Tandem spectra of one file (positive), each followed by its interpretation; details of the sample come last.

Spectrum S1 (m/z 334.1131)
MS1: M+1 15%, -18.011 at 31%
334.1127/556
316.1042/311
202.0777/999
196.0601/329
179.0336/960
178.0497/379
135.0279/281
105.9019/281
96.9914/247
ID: Ion formula C13H20NO9+; adduct and structure open. This ion alone may not settle the call. Elutes at 4.8 min. Energy setting: 25.
Annotated peaks: 334.1127 C13H20NO9+ (precursor) | 196.0601 C9H10NO4+ (loss of C4H10O5) | 179.0336 C9H7O4+ (loss of C4H13NO5) | 178.0497 C9H8NO3+ (loss of C4H12O6) | 135.0279 C4H7O5+ (loss of C9H13NO4) | 96.9914 C4HO3+

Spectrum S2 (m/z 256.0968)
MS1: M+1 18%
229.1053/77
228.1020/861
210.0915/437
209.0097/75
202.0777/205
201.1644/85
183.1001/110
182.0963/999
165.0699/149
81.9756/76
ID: C15H14NO3+; most likely C15H13NO3 as [M+H]+. No structure assigned. Elutes at 7.7 min. Energy setting: 25.
Candidates for C15H13NO3 [M+H]+, with the chance of each: O=Cc1ccc2n1C(Cc1ccccc1)C(=O)OC2: 0.18 | none of these: 0.82
Annotated peaks: 228.1020 C14H14NO2+ (loss of CO) | 210.0915 C14H12NO+ (loss of CH2O2) | 182.0963 C13H12N+ (loss of C2H2O3) | 165.0699 C13H9+ (loss of C2H5NO3)

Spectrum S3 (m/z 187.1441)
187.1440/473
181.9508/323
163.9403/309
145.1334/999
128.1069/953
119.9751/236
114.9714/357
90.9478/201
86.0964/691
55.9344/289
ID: Likely N-(5-acetamidopentyl)acetamide, CC(=O)NCCCCCNC(C)=O (C9H18N2O2, [M+H]+). Class: Carboxylic acids and derivatives. The spectrum may be mixed. Elutes at 10.3 min. Energy setting: 25.
Candidates for C9H18N2O2 [M+H]+, with the chance of each: N-(5-acetamidopentyl)acetamide, CC(=O)NCCCCCNC(C)=O: 0.88 | none of these: 0.12
Annotated peaks: 187.1440 C9H19N2O2+ (precursor) | 145.1334 C7H17N2O+ (loss of C2H2O) | 128.1069 C7H14NO+ (*CCCCCNC(C)=O) | 86.0964 C5H12N+ (loss of C4H7NO2)

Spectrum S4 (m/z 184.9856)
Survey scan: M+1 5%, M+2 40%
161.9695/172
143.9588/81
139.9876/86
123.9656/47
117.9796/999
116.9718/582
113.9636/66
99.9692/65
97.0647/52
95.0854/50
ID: Likely inorganic or metal-containing ion. Elutes at 5.1 min. Energy setting: 25.

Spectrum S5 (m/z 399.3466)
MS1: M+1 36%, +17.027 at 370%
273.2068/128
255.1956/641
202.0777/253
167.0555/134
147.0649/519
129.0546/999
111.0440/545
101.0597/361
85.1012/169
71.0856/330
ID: C24H47O4+; most likely C24H46O4 as [M+H]+. No structure assigned. Class: Fatty Acyls. Elutes at 8.7 min. Energy setting: 25.
Candidates for C24H46O4 [M+H]+, with the chance of each: bis(7-methyloctyl) hexanedioate, CC(C)CCCCCCOC(=O)CCCCC(=O)OCCCCCCC(C)C: 0.21 | bis(3,5,5-trimethylhexyl) hexanedioate, CC(CCOC(=O)CCCCC(=O)OCCC(C)CC(C)(C)C)CC(C)(C)C: 0.05 | none of these: 0.74
Annotated peaks: 273.2068 C15H29O4+ (loss of C9H18) | 255.1956 C15H27O3+ (loss of C9H20O) | 147.0649 C6H11O4+ | 129.0546 C6H9O3+ | 111.0440 C6H7O2+ | 101.0597 C5H9O2+ | 85.1012 C6H13+ | 71.0856 C5H11+

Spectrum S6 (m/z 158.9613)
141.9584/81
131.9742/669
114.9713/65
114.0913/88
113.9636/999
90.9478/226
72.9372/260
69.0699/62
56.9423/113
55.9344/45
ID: Likely inorganic or metal-containing ion. Elutes at 3.9 min. Energy setting: 25.

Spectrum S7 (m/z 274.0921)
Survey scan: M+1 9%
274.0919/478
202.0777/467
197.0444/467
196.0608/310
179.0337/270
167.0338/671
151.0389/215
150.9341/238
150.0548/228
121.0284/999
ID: Tentatively N-acetylneuraminate, CC(=O)NC1C(O)CC(O)(C(=O)O)OC1C(O)C(O)CO (C11H19NO9, [M+H-2H2O]+). Class: Organooxygen compounds. Elutes at 3.3 min. Energy setting: 25.
Candidates, with the chance of each: N-acetylneuraminate, CC(=O)NC1C(O)CC(O)(C(=O)O)OC1C(O)C(O)CO as [M+H-2H2O]+: 0.57 | 5-N-Acetyl-2-deoxy-2,3-didehydro-neuraminic acid, CC(=O)NC1C(O)C=C(C(=O)O)OC1C(O)C(O)CO as [M+H-H2O]+: 0.18 | CC(=O)NC1C2CC(O)(OC1C(O)C(O)CO)C(=O)O2 as [M+H-H2O]+: 0.04 | none of these: 0.21
Annotated peaks: 274.0919 C11H16NO7+ (precursor) | 197.0444 C9H9O5+ (loss of C2H7NO2) | 196.0608 C9H10NO4+ (loss of C2H6O3) | 179.0337 C9H7O4+ (loss of C2H9NO3) | 167.0338 C8H7O4+ (loss of C3H9NO3) | 151.0389 C8H7O3+ (loss of C3H9NO4) | 150.0548 C8H8NO2+ (loss of C3H8O5) | 121.0284 C7H5O2+ (loss of C4H11NO5)

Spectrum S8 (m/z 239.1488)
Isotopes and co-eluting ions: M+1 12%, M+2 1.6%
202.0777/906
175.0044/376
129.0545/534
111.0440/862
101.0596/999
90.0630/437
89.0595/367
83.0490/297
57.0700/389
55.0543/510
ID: Ion formula probably C10H23O6+. May be an in-source fragment. Elutes at 10.6 min. Energy setting: 25.
Annotated peaks: 129.0545 C6H9O3+ (loss of C4H14O3) | 111.0440 C6H7O2+ (loss of C4H16O4) | 101.0596 C5H9O2+ (loss of C5H14O4) | 89.0595 C4H9O2+ (loss of C6H14O4) | 83.0490 C5H7O+ (loss of C5H16O5) | 57.0700 C4H9+ (loss of C6H14O6) | 55.0543 C4H7+ (loss of C6H16O6)

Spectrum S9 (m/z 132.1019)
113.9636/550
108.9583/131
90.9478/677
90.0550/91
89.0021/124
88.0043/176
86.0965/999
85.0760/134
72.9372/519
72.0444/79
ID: C6H14NO2+; most likely C6H13NO2 as [M+H]+. No structure assigned. Some main peaks are unassigned, so the spectrum may be mixed. The spectrum may be mixed. Elutes at 8.9 min. Energy setting: 25.

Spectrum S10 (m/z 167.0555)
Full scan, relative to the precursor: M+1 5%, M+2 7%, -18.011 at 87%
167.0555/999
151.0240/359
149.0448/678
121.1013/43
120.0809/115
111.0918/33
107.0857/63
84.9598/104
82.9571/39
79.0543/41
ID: Likely siloxane background ion. Elutes at 8.4 min. Energy setting: 25.

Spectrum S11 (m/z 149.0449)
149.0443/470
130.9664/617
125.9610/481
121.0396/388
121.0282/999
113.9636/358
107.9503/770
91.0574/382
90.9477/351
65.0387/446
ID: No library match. No formula scored well. The spectrum may be mixed. Elutes at 7.5 min. Energy setting: 25.

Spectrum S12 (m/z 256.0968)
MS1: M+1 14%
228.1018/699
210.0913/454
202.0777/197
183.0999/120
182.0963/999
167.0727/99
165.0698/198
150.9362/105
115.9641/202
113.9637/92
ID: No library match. Tentative formulas, best first: C15H14NO3+, score 0.93. Top candidate: [M+H]+ of C15H13NO3. Assuming C15H14NO3+: fragment formulas: 228.1018 C14H14NO2+, 210.0913 C14H12NO+, 182.0963 C13H12N+, 165.0698 C13H9+. Losses from the precursor: CO to 228.1018, CH2O2 to 210.0913, C2H2O3 to 182.0963. Elutes at 3.9 min. Energy setting: 25.

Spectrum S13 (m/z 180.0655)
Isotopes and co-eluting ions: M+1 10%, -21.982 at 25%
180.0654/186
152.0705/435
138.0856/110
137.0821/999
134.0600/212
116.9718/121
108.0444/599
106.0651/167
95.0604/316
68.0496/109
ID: Ion formula C9H10NO3+; adduct and structure open. Elutes at 9.1 min. Energy setting: 25.

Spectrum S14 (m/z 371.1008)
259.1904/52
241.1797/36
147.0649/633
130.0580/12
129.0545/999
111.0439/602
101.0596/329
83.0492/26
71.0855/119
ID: Reads as magnesium adduct ion (MgC11H23O12+). The spectrum may be mixed. Elutes at 4.4 min. Energy setting: 25.

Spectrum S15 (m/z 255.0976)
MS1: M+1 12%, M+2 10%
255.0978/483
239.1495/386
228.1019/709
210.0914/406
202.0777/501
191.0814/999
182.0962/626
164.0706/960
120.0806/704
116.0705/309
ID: Ion formula probably C11H15N2O5+. Elutes at 10.5 min. Energy setting: 25.
Annotated peaks: 255.0978 C11H15N2O5+ (precursor) | 191.0814 C10H11N2O2+ (loss of CH2O2 + H2O) | 164.0706 C9H10NO2+ (loss of C2H5NO3) | 120.0806 C8H10N+ (loss of C3H5NO5) | 116.0705 C5H10NO2+ (loss of C6H5NO3)

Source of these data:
Organism or sample type: Homo sapiens
Instrument: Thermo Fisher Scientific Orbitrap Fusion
Run details: clinical group: maternal vitamin D deficient (25-D <20 ng/mL); extract: methanol; material: infant stool; vitamin d status: Low; sample source: Infant Stool MS Ionization; chromatography: Reversed phase; Phenomenex Luna C18 (100 mm x 1 mm, 3-micron, 100 angstrom Pore)
Project: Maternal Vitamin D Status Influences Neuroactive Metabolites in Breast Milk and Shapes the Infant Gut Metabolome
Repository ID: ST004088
